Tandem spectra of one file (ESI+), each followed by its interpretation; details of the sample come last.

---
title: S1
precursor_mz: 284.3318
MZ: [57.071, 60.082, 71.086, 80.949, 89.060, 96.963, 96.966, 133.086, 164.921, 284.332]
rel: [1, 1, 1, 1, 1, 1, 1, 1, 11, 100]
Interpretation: Best ion formula, uncertain: C19H42N+. This spectrum alone may not be enough to confirm it. It comes off at 3.1 min. Energy setting: 27.5.

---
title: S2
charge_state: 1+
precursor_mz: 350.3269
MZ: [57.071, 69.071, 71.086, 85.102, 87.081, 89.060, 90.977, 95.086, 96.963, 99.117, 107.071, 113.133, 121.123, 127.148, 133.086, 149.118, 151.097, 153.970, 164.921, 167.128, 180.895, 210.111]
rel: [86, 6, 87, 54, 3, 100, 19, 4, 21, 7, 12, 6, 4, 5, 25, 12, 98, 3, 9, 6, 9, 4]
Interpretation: C19H44NO4+; most likely C19H40O4 as [M+NH4]+. No structure assigned. Class: Organooxygen compounds. It comes off at 3.2 min. Energy setting: 27.5.
Structure candidates for C19H40O4 [M+NH4]+, most likely first: 49% 2-[2-(2-tridecoxyethoxy)ethoxy]ethanol, CCCCCCCCCCCCCOCCOCCOCCO | 5% 2-[2-(2-tridecan-2-yloxyethoxy)ethoxy]ethanol, CCCCCCCCCCCC(C)OCCOCCOCCO | 46% none of these
Assigned peaks: 151.097 = C6H15O4+ | 149.118 = C7H17O3+ | 127.148 = C9H19+ | 113.133 = C8H17+ | 107.071 = C4H11O3+ | 99.117 = C7H15+ | 95.086 = C7H11+ | 85.102 = C6H13+ | 71.086 = C5H11+ | 69.071 = C5H9+ | 57.071 = C4H9+

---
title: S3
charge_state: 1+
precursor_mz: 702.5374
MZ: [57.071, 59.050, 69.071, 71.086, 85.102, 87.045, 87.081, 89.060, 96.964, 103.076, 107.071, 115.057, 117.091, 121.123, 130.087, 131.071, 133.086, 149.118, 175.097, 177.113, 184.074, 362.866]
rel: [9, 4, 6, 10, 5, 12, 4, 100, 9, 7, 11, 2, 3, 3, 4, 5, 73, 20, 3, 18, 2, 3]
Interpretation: [M+NH4]+ of C35H72O12; a weak lead is CCCCCCCCCCCCCOCCOCCOCCOCCOCCOCCOCCOCCOCCOCCOCCO or something close to it. Class: Organooxygen compounds. It comes off at 3.1 min. Energy setting: 27.5.
Structure candidates for C35H72O12 [M+NH4]+, most likely first: 55% CCCCCCCCCCCCCOCCOCCOCCOCCOCCOCCOCCOCCOCCOCCOCCO | 45% none of these
Assigned peaks: 177.113 = C8H17O4+ | 149.118 = C7H17O3+ | 133.086 = C6H13O3+ | 131.071 = C6H11O3+ | 107.071 = C4H11O3+ | 103.076 = C5H11O2+ | 89.060 = C4H9O2+ | 87.081 = C5H11O+ | 87.045 = C4H7O2+ | 85.102 = C6H13+ | 71.086 = C5H11+ | 69.071 = C5H9+ | 59.050 = C3H7O+ | 57.071 = C4H9+

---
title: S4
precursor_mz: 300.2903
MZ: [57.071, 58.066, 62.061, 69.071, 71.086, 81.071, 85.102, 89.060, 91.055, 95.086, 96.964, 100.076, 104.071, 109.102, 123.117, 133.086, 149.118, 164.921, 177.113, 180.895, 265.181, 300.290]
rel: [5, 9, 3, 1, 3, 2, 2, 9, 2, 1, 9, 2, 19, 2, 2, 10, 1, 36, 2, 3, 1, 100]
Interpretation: The ion is C18H38NO2+. It comes off at 3.1 min. Energy setting: 27.5.

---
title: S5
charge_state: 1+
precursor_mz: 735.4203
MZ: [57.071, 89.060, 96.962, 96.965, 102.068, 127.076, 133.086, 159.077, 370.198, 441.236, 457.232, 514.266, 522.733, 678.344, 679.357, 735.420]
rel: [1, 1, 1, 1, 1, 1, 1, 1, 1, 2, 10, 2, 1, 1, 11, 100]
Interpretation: C40H60N2NaO9+; most likely C40H60N2O9 as [M+Na]+. No structure assigned. Class: Carboxylic acids and derivatives. Another ion of the same compound would help confirm this. It comes off at 3.1 min. Energy setting: 27.5.
Assigned peaks: 735.420 = C40H60N2NaO9+ (precursor) | 679.357 = C36H52N2NaO9+ (C4H8 lost) | 514.266 = C26H39N2NaO7+• | 457.232 = C23H34N2NaO6+ | 441.236 = C23H34N2NaO5+ | 159.077 = C6H11N2O3+ | 127.076 = C7H11O2+ | 57.071 = C4H9+

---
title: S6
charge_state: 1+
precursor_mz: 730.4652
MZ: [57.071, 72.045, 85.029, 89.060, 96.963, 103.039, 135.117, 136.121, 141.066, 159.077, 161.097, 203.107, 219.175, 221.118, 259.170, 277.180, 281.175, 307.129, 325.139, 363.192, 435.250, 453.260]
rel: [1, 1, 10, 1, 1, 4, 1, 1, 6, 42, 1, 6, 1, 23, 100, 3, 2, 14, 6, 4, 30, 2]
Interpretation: C40H64N3O9+; most likely C40H60N2O9 as [M+NH4]+. No structure assigned. Class: Carboxylic acids and derivatives. It comes off at 3.1 min. Energy setting: 27.5.
Assigned peaks: 435.250 = C23H35N2O6+ | 363.192 = C19H27N2O5+ | 325.139 = C15H21N2O6+ | 307.129 = C15H19N2O5+ | 259.170 = C17H23O2+ | 221.118 = C13H17O3+ | 203.107 = C13H15O2+ | 159.077 = C6H11N2O3+ | 141.066 = C6H9N2O2+ | 85.029 = C4H5O2+

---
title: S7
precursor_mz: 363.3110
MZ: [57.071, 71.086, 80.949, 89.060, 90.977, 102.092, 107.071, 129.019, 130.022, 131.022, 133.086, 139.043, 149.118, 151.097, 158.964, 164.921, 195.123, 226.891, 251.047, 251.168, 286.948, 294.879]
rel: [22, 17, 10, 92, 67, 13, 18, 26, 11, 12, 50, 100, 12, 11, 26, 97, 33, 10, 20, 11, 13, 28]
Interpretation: The ion is C20H43O5+. Much of the strong signal is not assigned to this ion. The spectrum may be mixed. It comes off at 3.1 min. Energy setting: 27.5.

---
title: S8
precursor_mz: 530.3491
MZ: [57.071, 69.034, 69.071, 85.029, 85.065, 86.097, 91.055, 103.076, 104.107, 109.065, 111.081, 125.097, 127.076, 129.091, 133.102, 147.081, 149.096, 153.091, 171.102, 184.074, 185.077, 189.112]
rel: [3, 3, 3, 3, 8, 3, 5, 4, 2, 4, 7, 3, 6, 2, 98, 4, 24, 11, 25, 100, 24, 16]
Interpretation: Tentative formulas, best first: C31H48NO6+ (score 0.90, explains 85%). If C31H48NO6+: fragment formulas: 189.112 C9H17O4+, 171.102 C9H15O3+, 153.091 C9H13O2+, 149.096 C10H13O+, 133.102 C10H13+, 127.076 C7H11O2+, 111.081 C7H11O+, 91.055 C7H7+, 85.065 C5H9O+. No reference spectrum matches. The spectrum may be mixed. It comes off at 3.1 min. Energy setting: 27.5.

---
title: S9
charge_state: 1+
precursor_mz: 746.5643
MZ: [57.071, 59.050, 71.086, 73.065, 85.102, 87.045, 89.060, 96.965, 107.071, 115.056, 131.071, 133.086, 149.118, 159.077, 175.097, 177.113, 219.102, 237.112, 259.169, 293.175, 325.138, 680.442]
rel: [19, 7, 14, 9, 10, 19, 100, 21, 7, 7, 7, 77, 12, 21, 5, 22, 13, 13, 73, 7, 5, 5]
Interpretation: C37H80NO13+; most likely C37H76O13 as [M+NH4]+. No structure assigned. It comes off at 3.1 min. Energy setting: 27.5.
Structure candidates for C37H76O13 [M+NH4]+, most likely first: 19% CCCCCCCCCCCCCOCCOCCOCCOCCOCCOCCOCCOCCOCCOCCOCCOCCO | 7% CCCCCCCCCCOCCOCCOCCOCCOCCOCCOCCOCCOCCOCCOCCOCCOC(C)C | 74% none of these
Assigned peaks: 293.175 = C17H25O4+ | 259.169 = C17H23O2+ | 237.112 = C13H17O4+ | 219.102 = C13H15O3+ | 177.113 = C8H17O4+ | 175.097 = C8H15O4+ | 149.118 = C7H17O3+ | 133.086 = C6H13O3+ | 131.071 = C6H11O3+ | 107.071 = C4H11O3+ | 89.060 = C4H9O2+ | 87.045 = C4H7O2+ | 85.102 = C6H13+ | 73.065 = C4H9O+ | 71.086 = C5H11+ | 59.050 = C3H7O+ | 57.071 = C4H9+

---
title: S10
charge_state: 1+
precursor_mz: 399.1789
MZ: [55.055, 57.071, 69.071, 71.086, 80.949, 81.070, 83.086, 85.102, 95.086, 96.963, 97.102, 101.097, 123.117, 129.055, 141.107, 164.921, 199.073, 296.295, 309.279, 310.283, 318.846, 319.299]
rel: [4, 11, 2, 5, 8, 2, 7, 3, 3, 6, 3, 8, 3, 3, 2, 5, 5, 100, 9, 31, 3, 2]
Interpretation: The ion is C18H32KO7+. Another ion of the same compound would help confirm this. Much of the strong signal is not assigned to this ion. It comes off at 3.1 min. Energy setting: 27.5.

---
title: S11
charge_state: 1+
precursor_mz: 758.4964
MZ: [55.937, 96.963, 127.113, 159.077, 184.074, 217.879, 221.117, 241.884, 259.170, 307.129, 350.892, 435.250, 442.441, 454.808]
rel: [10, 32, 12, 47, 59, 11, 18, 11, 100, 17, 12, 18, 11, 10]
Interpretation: Low-mass fragments fit 159.077 C6H11N2O3+. Tentative formulas, best first: C42H68N3O9+ (score 0.25, explains 61%). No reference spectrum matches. It comes off at 3.1 min. Energy setting: 27.5.

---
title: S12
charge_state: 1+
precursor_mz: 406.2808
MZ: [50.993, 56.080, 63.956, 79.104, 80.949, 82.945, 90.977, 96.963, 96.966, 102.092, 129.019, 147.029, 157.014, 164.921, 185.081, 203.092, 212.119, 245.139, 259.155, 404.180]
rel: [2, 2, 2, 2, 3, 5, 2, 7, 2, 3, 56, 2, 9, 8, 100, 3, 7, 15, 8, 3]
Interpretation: [M+NH4]+ of C20H36O7; a weak lead is CCCCCCOC(=O)C(O)(CC(=O)OCCCC)CC(=O)OCCCC or something close to it. Class: Carboxylic acids and derivatives. It comes off at 3.1 min. Energy setting: 27.5.
Structure candidates for C20H36O7 [M+NH4]+, most likely first: 41% CCCCCCOC(=O)C(O)(CC(=O)OCCCC)CC(=O)OCCCC | 7% CCCCCCOC(=O)CC(O)(CC(=O)OCCCC)C(=O)OCCCC (in silico) | 52% none of these
Assigned peaks: 259.155 = C13H23O5+ | 245.139 = C12H21O5+ | 185.081 = C9H13O4+ | 157.014 = C6H5O5+ | 129.019 = C5H5O4+

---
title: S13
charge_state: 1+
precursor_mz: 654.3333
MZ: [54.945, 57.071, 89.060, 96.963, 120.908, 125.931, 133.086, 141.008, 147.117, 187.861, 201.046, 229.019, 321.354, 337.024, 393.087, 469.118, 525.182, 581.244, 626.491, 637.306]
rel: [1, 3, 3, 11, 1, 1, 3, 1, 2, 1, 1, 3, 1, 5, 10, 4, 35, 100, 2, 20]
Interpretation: Best ion formula, uncertain: C33H54NO8P2+. It comes off at 3.1 min. Energy setting: 27.5.
Structure candidates for C33H50O8P2 [M+NH4]+, most likely first: 29% CC(C)(C)c1ccc(OP2(=O)OCC3(CO2)COP(=O)(Oc2ccc(C(C)(C)C)cc2C(C)(C)C)OC3)c(C(C)(C)C)c1 | 71% none of these
Assigned peaks: 637.306 = C33H51O8P2+ (NH3 lost) | 581.244 = C29H43O8P2+ (C4H11N lost) | 525.182 = C25H35O8P2+ | 393.087 = C15H23O8P2+ | 337.024 = C11H15O8P2+

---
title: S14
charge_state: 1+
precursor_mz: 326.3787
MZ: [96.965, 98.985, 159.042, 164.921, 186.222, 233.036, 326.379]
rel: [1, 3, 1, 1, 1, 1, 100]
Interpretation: Best ion formula, uncertain: C22H48N+. It comes off at 3.1 min. Energy setting: 27.5.

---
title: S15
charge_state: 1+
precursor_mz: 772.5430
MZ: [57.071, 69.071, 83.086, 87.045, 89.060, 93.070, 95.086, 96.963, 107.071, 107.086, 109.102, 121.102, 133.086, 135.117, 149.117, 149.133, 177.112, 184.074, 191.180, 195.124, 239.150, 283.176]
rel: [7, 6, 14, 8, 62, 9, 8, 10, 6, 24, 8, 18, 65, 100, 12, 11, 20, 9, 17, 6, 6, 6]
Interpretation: Best ion formula, uncertain: C38H78NO14+. This spectrum alone may not be enough to confirm it. It comes off at 3.1 min. Energy setting: 27.5.
Assigned peaks: 283.176 = C12H27O7+ | 239.150 = C10H23O6+ | 195.124 = C8H19O5+ | 191.180 = C14H23+ | 177.112 = C8H17O4+ | 149.133 = C11H17+ | 149.117 = C7H17O3+ | 135.117 = C10H15+ | 133.086 = C6H13O3+ | 121.102 = C9H13+ | 109.102 = C8H13+ | 107.086 = C8H11+ | 107.071 = C4H11O3+ | 95.086 = C7H11+ | 93.070 = C7H9+ | 89.060 = C4H9O2+ | 87.045 = C4H7O2+ | 83.086 = C6H11+ | 69.071 = C5H9+ | 57.071 = C4H9+

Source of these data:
Organism: Homo sapiens
Acquired on: Thermo Q Exactive Orbitrap
Run details: clinical group: healthy; extract: acetonitrile phase (polar lipids); material: adipose tissue; extraction phase: ACN; sample source: Gluteal WAT; chromatography: Reversed phase; Thermo Accucore C18 (150 x 2.1mm,2.6um)
Data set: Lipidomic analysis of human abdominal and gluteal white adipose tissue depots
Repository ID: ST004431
